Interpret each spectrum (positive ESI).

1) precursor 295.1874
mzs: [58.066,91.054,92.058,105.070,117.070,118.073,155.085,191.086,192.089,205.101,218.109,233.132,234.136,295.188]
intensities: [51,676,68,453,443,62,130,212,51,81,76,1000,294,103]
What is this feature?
The ion is C20H24NO+. Likely class: Dibenzocycloheptenes. What was isolated is the M+1 isotope of that ion. Confidence 0.98. Retention 3.8 min.

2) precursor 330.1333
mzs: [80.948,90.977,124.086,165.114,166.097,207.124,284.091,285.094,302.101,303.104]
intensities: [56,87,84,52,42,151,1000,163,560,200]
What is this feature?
Mass differences fit C2H6O to 284.091. Low-mass fragments fit 124.086 C6H10N3+. Retention 4.1 min.

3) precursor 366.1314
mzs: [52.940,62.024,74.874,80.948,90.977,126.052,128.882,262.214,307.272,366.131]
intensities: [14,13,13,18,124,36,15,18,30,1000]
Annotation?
The ion is C19H21NNaO5+. This ion alone may not settle the call. Retention 4.2 min.

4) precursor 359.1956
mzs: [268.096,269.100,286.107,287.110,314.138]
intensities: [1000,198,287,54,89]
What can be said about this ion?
Tentative composition C20H27N2O4+. Some main peaks are unassigned, so the spectrum may be mixed. Retention 4.6 min.

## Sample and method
Organism or sample type: Mus musculus
MS platform: Q Exactive
Preparation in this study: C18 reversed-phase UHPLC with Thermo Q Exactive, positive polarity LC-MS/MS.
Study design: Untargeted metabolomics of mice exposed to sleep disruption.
Sample metadata: material: standard mix; strain: C57BL/6N; method: C18 reversed-phase UHPLC, positive mode, Q Exactive; run type: standard
Data set: ONR MouseStudy
